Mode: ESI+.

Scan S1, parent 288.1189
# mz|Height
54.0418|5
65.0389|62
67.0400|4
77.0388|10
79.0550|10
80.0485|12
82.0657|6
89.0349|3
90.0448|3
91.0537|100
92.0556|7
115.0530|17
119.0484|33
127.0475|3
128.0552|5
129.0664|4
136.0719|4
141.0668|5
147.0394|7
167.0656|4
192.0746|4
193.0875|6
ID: Low-mass fragments fit 82.0657 C5H8N+, 79.0550 C6H7+, 77.0388 C6H5+, 65.0389 C5H5+. Formula: undetermined. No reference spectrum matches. Retention time: 33 s.

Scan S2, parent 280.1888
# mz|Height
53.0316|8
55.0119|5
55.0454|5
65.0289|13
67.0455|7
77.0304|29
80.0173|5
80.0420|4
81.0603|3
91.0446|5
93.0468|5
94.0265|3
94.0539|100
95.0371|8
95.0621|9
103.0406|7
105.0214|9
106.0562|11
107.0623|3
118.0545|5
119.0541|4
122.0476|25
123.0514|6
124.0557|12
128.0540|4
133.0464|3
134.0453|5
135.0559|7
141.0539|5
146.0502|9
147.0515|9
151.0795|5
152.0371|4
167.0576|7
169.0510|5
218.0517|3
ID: The ion is C16H26NO3+. This scan alone may not settle the call. Much of the strong signal is not assigned to this ion. Retention time: 83 s.

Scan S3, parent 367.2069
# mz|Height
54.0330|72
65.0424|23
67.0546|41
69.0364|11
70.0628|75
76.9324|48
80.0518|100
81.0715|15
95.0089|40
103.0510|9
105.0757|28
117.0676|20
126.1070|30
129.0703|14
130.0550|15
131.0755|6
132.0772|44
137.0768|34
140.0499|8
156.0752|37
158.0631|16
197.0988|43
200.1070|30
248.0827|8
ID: Low-mass fragments fit 129.0703 C10H9+, 67.0546 C5H7+, 54.0330 C3H4N+. Formula: undetermined. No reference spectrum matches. Retention time: 87 s.

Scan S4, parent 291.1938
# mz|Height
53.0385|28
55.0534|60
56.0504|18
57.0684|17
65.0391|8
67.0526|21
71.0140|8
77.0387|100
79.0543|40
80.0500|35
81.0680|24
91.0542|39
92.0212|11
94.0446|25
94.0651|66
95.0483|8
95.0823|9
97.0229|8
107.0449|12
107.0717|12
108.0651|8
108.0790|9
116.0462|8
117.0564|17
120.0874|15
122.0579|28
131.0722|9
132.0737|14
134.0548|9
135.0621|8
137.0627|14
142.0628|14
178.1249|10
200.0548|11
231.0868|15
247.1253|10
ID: Best ion formula, uncertain: C18H27O3+. This scan alone may not settle the call. Retention time: 87 s.
Peak formulas, by exact mass: 91.0542 = C7H7+; 81.0680 = C6H9+; 79.0543 = C6H7+; 77.0387 = C6H5+; 71.0140 = C3H3O2+; 67.0526 = C5H7+; 65.0391 = C5H5+; 57.0684 = C4H9+; 55.0534 = C4H7+; 53.0385 = C4H5+

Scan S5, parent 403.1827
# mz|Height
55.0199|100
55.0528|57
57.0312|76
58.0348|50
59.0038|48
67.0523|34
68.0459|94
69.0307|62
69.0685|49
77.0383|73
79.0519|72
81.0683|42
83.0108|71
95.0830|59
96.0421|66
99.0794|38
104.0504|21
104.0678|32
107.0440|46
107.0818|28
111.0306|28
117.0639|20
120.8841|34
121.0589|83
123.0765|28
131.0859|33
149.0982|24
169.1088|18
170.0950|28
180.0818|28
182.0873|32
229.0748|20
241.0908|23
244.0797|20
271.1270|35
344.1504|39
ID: Low-mass fragments fit 131.0859 C10H11+, 117.0639 C4H9N2O2+, 69.0685 C5H9+, 55.0528 C4H7+. Formula: undetermined. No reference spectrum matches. Retention time: 94 s.

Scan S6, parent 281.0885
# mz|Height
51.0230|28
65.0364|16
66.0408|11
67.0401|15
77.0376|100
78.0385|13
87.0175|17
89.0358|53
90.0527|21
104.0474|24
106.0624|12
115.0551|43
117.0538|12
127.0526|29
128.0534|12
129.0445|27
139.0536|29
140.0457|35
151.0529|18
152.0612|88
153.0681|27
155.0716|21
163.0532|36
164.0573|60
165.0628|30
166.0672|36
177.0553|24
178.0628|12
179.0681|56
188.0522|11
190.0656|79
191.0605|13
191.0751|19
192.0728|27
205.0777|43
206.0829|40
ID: Ion C16H13N2O3+, likely [M+H]+ of C16H12N2O3; structure open. This scan alone may not settle the call. Retention time: 95 s.
Peak formulas, by exact mass: 191.0605 = C13H7N2+ (C3H6O3 lost); 190.0656 = C14H8N+ (C2H5NO3 lost); 178.0628 = C13H8N+; 177.0553 = C10H9O3+; 163.0532 = C13H7+; 153.0681 = C12H9+; 151.0529 = C12H7+; 139.0536 = C11H7+; 129.0445 = C8H5N2+; 127.0526 = C10H7+; 115.0551 = C9H7+; 89.0358 = C2H5N2O2+; 87.0175 = C2H3N2O2+; 77.0376 = C6H5+; 51.0230 = C4H3+

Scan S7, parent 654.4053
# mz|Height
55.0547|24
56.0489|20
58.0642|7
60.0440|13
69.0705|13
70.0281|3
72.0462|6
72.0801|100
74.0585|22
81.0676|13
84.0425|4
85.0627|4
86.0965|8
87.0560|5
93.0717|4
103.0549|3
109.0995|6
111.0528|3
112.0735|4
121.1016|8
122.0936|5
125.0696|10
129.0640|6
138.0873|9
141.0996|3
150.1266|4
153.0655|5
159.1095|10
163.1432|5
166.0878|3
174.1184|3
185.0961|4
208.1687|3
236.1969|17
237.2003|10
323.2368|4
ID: Tentatively Stephensiolide E, CCCCCCC=CCCCC(=O)NC1C(=O)NC(CO)C(=O)NC(CO)C(=O)NC(C(C)C)C(=O)NC(C(C)C)C(=O)OC1C or a related isomer (C32H55N5O9, [M+H]+). Retention time: 133 s.
Ranked candidates for C32H55N5O9 [M+H]+: Stephensiolide E, CCCCCCC=CCCCC(=O)NC1C(=O)NC(CO)C(=O)NC(CO)C(=O)NC(C(C)C)C(=O)NC(C(C)C)C(=O)OC1C (34%); something else (66%)
Peak formulas, by exact mass: 323.2368 = C23H31O+; 236.1969 = C10H26N3O3+; 185.0961 = C13H13O+; 163.1432 = C7H19N2O2+; 153.0655 = C7H9N2O2+; 150.1266 = C10H16N+; 138.0873 = C3H12N3O3+; 125.0696 = C6H9N2O+; 122.0936 = C3H12N3O2+; 121.1016 = C9H13+; 109.0995 = C8H13+; 87.0560 = C3H7N2O+; 86.0965 = C5H12N+; 72.0801 = C4H10N+; 69.0705 = C5H9+; 60.0440 = C2H6NO+; 58.0642 = C3H8N+; 56.0489 = C3H6N+; 55.0547 = C4H7+

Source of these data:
Sample origin: Antarctic bacteria
Instrument: Agilent QTOF
Medium: ISP4
Treatment: lipopolysaccharide (LPS)
Data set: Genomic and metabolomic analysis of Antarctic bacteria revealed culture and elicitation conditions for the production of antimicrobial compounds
